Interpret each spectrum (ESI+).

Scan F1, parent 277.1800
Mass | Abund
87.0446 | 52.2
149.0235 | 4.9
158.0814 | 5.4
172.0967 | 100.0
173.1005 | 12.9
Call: Best ion formula, uncertain: C17H25O3+. This spectrum alone may not be enough to confirm it. Much of the strong signal is not assigned to this ion. Retention time: 0.6 min.

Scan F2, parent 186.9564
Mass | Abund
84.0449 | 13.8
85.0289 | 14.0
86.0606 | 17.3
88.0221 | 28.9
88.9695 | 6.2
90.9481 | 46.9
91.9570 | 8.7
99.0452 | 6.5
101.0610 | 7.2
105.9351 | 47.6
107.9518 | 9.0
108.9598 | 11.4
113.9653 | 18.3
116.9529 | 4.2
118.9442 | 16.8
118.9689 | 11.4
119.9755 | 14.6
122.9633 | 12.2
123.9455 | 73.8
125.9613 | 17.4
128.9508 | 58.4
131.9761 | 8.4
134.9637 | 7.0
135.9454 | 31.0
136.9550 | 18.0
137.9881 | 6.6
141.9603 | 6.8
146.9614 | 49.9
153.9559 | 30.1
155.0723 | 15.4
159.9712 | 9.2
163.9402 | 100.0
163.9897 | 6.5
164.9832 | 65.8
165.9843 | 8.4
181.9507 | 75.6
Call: Likely inorganic or metal-containing ion. Retention time: 0.7 min.

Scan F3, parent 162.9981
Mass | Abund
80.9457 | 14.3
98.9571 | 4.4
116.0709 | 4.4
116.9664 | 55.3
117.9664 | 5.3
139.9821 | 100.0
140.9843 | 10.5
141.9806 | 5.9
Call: Likely inorganic or metal-containing ion. Retention time: 1.0 min.

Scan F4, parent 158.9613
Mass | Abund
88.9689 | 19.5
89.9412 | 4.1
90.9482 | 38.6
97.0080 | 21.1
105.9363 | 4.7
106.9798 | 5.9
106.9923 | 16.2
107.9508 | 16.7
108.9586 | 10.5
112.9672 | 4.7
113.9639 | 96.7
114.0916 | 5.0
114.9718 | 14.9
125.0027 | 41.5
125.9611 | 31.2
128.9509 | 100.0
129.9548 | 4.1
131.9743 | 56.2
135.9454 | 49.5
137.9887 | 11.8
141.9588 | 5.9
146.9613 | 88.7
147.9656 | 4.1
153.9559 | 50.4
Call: Likely inorganic or metal-containing ion. Retention time: 1.0 min.

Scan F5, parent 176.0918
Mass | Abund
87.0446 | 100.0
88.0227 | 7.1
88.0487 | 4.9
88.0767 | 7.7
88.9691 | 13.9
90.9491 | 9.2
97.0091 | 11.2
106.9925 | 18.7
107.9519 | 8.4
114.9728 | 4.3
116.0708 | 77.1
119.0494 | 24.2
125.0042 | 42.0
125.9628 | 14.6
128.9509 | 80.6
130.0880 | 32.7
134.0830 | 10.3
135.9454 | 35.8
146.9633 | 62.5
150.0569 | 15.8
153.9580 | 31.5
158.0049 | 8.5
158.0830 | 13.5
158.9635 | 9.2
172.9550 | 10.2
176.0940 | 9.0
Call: C7H14NO4+; most likely C7H13NO4 as [M+H]+. No structure assigned. Much of the strong signal is not assigned to this ion. Retention time: 1.0 min.

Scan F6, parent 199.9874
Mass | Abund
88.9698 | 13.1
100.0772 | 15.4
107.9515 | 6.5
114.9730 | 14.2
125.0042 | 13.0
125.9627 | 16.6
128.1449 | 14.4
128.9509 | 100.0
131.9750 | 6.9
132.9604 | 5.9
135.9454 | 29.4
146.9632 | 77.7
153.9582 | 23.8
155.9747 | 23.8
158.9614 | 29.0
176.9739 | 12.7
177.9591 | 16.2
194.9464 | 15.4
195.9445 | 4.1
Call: Likely inorganic or metal-containing ion. Retention time: 1.0 min.

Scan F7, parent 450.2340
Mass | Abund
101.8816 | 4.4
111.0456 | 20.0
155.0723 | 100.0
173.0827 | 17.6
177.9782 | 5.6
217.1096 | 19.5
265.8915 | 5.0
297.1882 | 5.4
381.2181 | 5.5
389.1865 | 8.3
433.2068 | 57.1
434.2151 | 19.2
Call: Best ion formula, uncertain: C20H36NO10+. This scan alone may not settle the call. Retention time: 1.1 min.

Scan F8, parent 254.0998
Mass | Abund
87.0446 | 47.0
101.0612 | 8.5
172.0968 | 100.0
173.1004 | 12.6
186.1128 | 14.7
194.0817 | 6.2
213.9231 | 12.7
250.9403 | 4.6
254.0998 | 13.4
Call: C10H17NNaO5+; most likely C10H17NO5 as [M+Na]+. No structure assigned. This scan alone may not settle the call. Retention time: 1.1 min.
Ranked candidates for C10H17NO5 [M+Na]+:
  2-[acetyl(2-acetyloxyethyl)amino]ethyl acetate, CC(=O)OCCN(CCOC(C)=O)C(C)=O (0.29)
  not listed (0.71)
Peak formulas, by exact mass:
  87.0446: C4H7O2+ loss of C6H10NNaO3
  172.0968: C8H14NO3+ loss of C2H3NaO2
  186.1128: C9H16NO3+ loss of CHNaO2
  194.0817: C10H12NO3+ loss of H5NaO2
  254.0998: precursor

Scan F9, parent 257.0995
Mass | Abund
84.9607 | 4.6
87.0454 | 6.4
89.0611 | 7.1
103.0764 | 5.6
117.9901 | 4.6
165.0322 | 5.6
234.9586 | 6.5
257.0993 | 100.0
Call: Best ion formula, uncertain: C10H18NaO6+. Retention time: 1.0 min.

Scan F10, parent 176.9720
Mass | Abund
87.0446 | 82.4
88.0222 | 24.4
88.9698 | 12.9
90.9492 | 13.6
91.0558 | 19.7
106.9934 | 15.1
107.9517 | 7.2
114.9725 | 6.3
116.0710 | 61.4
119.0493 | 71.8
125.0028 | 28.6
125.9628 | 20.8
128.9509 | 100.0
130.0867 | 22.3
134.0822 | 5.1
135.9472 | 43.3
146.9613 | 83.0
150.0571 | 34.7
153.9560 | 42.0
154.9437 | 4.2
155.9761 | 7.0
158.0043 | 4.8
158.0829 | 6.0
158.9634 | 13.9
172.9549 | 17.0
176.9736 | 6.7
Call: Precursor loses CH2O to 146.9613. No formula scored well. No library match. Retention time: 1.1 min.

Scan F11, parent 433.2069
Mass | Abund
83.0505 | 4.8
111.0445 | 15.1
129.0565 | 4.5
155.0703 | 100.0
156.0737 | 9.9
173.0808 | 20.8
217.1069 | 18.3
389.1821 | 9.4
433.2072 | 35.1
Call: [M+H]+ of C20H32O10; best candidate, uncertain: 1,4,7,14,17,20-hexaoxacyclohexacosane-8,13,21,26-tetrone, O=C1CCCCC(=O)OCCOCCOC(=O)CCCCC(=O)OCCOCCO1. Class: Carboxylic acids and derivatives. Retention time: 1.0 min.
Ranked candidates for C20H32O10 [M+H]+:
  1,4,7,14,17,20-hexaoxacyclohexacosane-8,13,21,26-tetrone, O=C1CCCCC(=O)OCCOCCOC(=O)CCCCC(=O)OCCOCCO1 (0.67)
  not listed (0.33)
Peak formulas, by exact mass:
  111.0445: C6H7O2+
  155.0703: C8H11O3+
  173.0808: C8H13O4+
  217.1069: C10H17O5+
  389.1821: C18H29O9+ loss of C2H4O
  433.2072: precursor

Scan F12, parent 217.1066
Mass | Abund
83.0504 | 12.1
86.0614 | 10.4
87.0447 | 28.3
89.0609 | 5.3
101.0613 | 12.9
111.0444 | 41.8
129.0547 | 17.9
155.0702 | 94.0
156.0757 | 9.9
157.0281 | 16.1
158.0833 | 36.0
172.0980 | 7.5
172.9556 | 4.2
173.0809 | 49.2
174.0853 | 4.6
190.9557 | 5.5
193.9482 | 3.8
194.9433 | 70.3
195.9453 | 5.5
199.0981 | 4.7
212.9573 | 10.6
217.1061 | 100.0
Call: Low-mass fragments fit 172.0980 C8H14NO3+, 111.0444 C6H7O2+, 87.0447 C4H7O2+. No formula scored well. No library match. Retention time: 0.7 min.

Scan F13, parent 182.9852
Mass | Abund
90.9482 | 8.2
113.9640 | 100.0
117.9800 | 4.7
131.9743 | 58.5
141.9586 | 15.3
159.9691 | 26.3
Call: Likely inorganic or metal-containing ion. Retention time: 1.0 min.

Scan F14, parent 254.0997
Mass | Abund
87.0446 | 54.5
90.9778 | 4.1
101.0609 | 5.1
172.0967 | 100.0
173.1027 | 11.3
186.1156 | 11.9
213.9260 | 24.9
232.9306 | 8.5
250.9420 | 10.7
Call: C10H17NNaO5+; most likely C10H17NO5 as [M+Na]+. No structure assigned. This scan alone may not settle the call. Retention time: 0.7 min.
Ranked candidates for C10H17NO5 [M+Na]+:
  2-[acetyl(2-acetyloxyethyl)amino]ethyl acetate, CC(=O)OCCN(CCOC(C)=O)C(C)=O (0.29)
  not listed (0.71)
Peak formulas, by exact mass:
  87.0446: C4H7O2+ loss of C6H10NNaO3
  101.0609: C5H9O2+ loss of C5H8NNaO3
  172.0967: C8H14NO3+ loss of C2H3NaO2

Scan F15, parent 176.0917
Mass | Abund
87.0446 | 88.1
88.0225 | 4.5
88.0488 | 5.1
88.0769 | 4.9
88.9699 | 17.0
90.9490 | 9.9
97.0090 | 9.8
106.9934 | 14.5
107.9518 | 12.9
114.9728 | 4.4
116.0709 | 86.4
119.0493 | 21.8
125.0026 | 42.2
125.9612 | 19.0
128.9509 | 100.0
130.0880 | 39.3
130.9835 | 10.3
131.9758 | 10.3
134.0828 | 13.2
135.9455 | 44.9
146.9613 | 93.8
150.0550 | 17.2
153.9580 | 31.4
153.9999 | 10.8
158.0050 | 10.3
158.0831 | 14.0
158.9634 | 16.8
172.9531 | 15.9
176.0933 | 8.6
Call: C7H14NO4+; most likely C7H13NO4 as [M+H]+. No structure assigned. Much of the strong signal is not assigned to this ion. Retention time: 0.7 min.

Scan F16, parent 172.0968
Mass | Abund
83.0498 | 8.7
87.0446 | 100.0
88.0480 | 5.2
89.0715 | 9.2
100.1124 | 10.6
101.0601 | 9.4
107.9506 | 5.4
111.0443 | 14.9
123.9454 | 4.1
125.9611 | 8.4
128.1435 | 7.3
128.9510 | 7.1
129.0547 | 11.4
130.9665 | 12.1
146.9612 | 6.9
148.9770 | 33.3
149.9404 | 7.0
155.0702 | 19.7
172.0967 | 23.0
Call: Best ion formula, uncertain: C8H14NO3+. Retention time: 0.6 min.
Peak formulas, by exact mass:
  83.0498: C5H7O+ loss of C3H7NO2
  87.0446: C4H7O2+ loss of C4H7NO
  100.1124: C6H14N+ loss of C2O3
  101.0601: C5H9O2+ loss of C3H5NO
  111.0443: C6H7O2+ loss of C2H7NO
  129.0547: C6H9O3+ loss of C2H5N
  155.0702: C8H11O3+ loss of NH3
  172.0967: precursor

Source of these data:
Organism: Zea mays
Instrument: Q-Exactive
Run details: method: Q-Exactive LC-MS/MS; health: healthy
Project: 3D-Maize I
